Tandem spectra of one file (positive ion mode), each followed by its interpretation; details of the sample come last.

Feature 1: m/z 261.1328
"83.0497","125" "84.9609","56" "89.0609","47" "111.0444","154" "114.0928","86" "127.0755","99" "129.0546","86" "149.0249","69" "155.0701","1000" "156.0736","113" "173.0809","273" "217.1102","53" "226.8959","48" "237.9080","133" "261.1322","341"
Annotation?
Likely magnesium adduct ion: MgC12H19N3O2+. Retention 11.7 min.

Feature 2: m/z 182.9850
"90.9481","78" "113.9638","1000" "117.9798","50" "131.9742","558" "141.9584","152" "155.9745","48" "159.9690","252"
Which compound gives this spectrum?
Reads as inorganic or metal-containing ion. Retention 11.7 min.

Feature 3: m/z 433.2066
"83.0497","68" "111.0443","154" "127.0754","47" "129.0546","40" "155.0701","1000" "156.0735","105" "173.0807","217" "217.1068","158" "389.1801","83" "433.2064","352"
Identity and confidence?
Tentatively 1,4,7,14,17,20-hexaoxacyclohexacosane-8,13,21,26-tetrone, O=C1CCCCC(=O)OCCOCCOC(=O)CCCCC(=O)OCCOCCO1 (C20H32O10, [M+H]+). Retention 11.7 min.
Chance of each structure for C20H32O10 [M+H]+: 1,4,7,14,17,20-hexaoxacyclohexacosane-8,13,21,26-tetrone, O=C1CCCCC(=O)OCCOCCOC(=O)CCCCC(=O)OCCOCCO1 (67%) | none of these (33%)
Peaks: 83.0497 C5H7O+ | 111.0443 C6H7O2+ | 127.0754 C7H11O2+ | 217.1068 C10H17O5+ | 389.1801 C18H29O9+ | 433.2064 precursor

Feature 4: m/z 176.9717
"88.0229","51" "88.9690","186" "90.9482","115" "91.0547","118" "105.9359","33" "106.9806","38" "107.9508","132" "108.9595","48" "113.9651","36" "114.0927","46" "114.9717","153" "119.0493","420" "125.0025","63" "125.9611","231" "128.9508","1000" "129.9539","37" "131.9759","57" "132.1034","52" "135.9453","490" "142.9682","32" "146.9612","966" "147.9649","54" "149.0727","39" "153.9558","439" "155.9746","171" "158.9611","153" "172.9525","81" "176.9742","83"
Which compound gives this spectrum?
Reads as inorganic or metal-containing ion. Retention 11.7 min.

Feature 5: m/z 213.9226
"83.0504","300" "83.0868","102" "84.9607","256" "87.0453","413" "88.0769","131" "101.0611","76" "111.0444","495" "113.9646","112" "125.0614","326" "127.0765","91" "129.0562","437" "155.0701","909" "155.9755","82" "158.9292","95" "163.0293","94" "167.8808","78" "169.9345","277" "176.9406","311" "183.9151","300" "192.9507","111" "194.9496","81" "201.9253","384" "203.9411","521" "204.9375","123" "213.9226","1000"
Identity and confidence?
Likely iron adduct ion: FeC5H3N2O2Cl+. Retention 11.7 min.

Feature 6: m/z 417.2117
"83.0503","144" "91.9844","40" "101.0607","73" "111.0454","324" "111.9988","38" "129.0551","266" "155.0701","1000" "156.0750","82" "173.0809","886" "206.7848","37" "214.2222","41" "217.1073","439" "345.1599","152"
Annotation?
Likely formula C20H32O9 ([M+H]+, ion C20H33O9+). Retention 11.7 min.
Chance of each structure for C20H32O9 [M+H]+: O=C1CCCCC(=O)OCCOCCOC(=O)CCCCC(=O)OCCCCO1 (in silico) (12%) | CC1CCOC(=O)CCCCC(=O)OCCOCCOC(=O)CCCCC(=O)O1 (in silico) (3%) | none of these (85%)
Peaks: 83.0503 C5H7O+ | 101.0607 C5H9O2+ | 111.0454 C6H7O2+ | 129.0551 C6H9O3+ | 217.1073 C10H17O5+ | 345.1599 C16H25O8+

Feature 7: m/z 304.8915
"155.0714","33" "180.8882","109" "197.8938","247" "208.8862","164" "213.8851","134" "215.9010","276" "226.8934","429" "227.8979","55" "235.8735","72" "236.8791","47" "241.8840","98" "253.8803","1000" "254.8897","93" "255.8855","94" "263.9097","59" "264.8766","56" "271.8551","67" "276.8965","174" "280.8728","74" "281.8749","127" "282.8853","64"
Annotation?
Reads as inorganic or metal-containing ion. Retention 11.7 min.

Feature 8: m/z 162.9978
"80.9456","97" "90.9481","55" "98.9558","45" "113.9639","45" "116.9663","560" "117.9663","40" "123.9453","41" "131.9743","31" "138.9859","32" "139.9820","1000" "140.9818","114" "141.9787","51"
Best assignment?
Reads as inorganic or metal-containing ion. Retention 11.7 min.

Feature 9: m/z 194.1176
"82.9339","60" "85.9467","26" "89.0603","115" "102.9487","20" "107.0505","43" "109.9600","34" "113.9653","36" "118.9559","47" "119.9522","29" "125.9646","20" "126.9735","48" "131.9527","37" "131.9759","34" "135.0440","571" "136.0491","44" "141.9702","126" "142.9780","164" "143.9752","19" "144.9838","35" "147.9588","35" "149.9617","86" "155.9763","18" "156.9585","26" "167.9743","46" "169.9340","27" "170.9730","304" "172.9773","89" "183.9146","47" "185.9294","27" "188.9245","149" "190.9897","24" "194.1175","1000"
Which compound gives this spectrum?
The ion is C11H16NO2+. Retention 11.7 min.

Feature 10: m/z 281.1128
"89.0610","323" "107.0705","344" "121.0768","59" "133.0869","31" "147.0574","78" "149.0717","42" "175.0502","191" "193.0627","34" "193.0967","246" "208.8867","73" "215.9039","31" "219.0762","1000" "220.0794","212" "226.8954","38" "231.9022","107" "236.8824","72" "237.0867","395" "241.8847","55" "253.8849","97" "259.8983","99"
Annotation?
Low-mass fragments fit 107.0705 C4H11O3+, 89.0610 C4H9O2+. Possible markers: 89.0610 (polyethylene glycol unit). Tentative formulas, best first: C13H17N2O5+ 0.19. Retention 11.7 min.

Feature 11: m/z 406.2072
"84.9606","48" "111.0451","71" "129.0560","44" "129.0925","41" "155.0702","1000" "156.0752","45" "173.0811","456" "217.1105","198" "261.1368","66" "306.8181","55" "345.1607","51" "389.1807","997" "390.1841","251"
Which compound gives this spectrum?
Tentatively 1,4,7,14,17-pentaoxacyclotricosane-8,13,18,23-tetrone, O=C1CCCCC(=O)OCCOC(=O)CCCCC(=O)OCCOCCO1 or a related isomer (C18H28O9, [M+NH4]+). Retention 11.7 min.
Chance of each structure for C18H28O9 [M+NH4]+: 1,4,7,14,17-pentaoxacyclotricosane-8,13,18,23-tetrone, O=C1CCCCC(=O)OCCOC(=O)CCCCC(=O)OCCOCCO1 (49%) | none of these (51%)
Peaks: 111.0451 C6H7O2+ | 129.0560 C6H9O3+ | 129.0925 C7H13O2+ | 389.1807 C18H29O9+

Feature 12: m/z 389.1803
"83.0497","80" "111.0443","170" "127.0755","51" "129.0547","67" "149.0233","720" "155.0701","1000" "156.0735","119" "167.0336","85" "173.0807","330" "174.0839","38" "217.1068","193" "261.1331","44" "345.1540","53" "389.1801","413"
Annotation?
Tentatively 1,4,7,14,17-pentaoxacyclotricosane-8,13,18,23-tetrone, O=C1CCCCC(=O)OCCOC(=O)CCCCC(=O)OCCOCCO1 (C18H28O9, [M+H]+). Retention 11.7 min.
Chance of each structure for C18H28O9 [M+H]+: 1,4,7,14,17-pentaoxacyclotricosane-8,13,18,23-tetrone, O=C1CCCCC(=O)OCCOC(=O)CCCCC(=O)OCCOCCO1 (65%) | none of these (35%)
Peaks: 83.0497 C5H7O+ | 111.0443 C6H7O2+ | 127.0755 C7H11O2+ | 129.0547 C6H9O3+ | 149.0233 C8H5O3+ | 167.0336 C8H7O4+ | 217.1068 C10H17O5+ | 261.1331 C12H21O6+ | 345.1540 C16H25O8+ | 389.1801 precursor

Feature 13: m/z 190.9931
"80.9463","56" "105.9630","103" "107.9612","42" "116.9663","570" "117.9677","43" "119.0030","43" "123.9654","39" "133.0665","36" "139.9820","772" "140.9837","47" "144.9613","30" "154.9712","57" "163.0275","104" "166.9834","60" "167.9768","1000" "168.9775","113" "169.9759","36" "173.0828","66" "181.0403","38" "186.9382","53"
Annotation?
Reads as inorganic or metal-containing ion. Retention 11.7 min.

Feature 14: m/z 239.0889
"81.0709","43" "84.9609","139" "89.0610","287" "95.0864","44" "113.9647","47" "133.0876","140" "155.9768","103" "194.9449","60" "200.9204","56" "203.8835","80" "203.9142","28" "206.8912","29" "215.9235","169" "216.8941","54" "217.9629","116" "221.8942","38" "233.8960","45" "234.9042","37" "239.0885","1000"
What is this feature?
Best ion formula, uncertain: C10H16NaO5+. Another ion of the same compound would help confirm this. Retention 11.7 min.

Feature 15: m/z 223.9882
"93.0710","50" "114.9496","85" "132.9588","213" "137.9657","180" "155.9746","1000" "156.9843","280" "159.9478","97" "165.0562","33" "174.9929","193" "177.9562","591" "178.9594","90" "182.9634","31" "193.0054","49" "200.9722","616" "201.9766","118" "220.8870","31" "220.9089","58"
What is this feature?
Reads as inorganic or metal-containing ion. Retention 11.7 min.

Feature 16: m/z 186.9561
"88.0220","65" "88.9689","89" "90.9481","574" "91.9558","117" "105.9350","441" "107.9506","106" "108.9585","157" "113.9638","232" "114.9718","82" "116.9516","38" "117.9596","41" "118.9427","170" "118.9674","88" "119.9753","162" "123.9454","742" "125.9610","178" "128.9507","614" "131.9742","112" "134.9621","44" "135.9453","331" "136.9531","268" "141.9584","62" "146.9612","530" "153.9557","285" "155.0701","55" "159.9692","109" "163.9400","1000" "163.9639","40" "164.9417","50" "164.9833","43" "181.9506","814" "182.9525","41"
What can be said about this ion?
Reads as inorganic or metal-containing ion. Retention 11.7 min.

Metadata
Source: Homo sapiens
Instrument: Q Exactive
Preparation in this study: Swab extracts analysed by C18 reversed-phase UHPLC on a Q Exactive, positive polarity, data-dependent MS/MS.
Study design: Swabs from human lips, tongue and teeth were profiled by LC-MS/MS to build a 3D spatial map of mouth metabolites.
Method: C18 RP-UHPLC, Q Exactive, positive mode
Material: mouth swab
Study: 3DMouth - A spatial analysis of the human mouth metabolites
